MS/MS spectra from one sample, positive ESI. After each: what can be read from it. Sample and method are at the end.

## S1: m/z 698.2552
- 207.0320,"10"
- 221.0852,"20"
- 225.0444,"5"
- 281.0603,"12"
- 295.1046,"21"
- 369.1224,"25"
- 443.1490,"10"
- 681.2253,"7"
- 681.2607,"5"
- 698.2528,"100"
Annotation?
Likely siloxane background ion. Estimated probability 0.95. Retention 524 s.

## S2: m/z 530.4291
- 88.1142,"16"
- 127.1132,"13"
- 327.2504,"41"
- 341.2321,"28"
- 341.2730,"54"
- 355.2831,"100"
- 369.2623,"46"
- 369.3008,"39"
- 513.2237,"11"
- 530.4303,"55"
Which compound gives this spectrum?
Low-mass fragments fit 127.1132 C8H15O+. Retention 542 s.

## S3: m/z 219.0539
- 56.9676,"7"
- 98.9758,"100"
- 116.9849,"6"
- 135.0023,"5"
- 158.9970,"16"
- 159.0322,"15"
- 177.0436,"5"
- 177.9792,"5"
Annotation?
Likely metal adduct ion. Estimated probability 0.60. Retention 512 s.

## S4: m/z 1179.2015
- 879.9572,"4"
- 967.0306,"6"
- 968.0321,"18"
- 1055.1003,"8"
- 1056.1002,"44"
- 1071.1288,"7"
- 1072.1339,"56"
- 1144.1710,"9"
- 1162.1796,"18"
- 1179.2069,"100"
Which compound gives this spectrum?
Mass differences fit NH3 to 1162.1796, H2O + NH3 to 1144.1710. Retention 525 s.

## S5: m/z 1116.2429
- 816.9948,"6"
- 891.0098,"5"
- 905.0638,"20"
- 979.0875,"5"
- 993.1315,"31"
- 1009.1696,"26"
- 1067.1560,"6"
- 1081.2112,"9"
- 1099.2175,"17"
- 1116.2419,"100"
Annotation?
Mass differences fit NH3 to 1099.2175, H2O + NH3 to 1081.2112. Retention 533 s.

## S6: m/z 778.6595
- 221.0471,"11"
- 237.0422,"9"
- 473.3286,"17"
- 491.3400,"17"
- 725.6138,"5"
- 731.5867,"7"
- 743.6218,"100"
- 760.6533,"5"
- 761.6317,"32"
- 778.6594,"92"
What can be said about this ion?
Mass differences fit NH3 to 761.6317, H2O + NH3 to 743.6218. Retention 539 s.

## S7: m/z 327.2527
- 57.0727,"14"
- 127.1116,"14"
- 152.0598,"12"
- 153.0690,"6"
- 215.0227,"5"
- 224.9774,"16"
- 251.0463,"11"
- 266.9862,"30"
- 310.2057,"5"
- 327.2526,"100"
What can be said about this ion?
Ion formula probably C19H35O4+. May be an in-source fragment. Retention 539 s.

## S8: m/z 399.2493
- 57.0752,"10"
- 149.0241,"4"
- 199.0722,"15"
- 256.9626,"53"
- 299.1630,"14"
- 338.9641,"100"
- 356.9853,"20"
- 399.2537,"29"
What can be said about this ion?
Main product ions: 299.1630 C12H28O6P+, 199.0722 C6H16O5P+. Ion formula probably C18H40O7P+. Some main peaks are unassigned, so the spectrum may be mixed. Retention 513 s.

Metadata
Run type: pooled QC
Method: positive mode
Dataset: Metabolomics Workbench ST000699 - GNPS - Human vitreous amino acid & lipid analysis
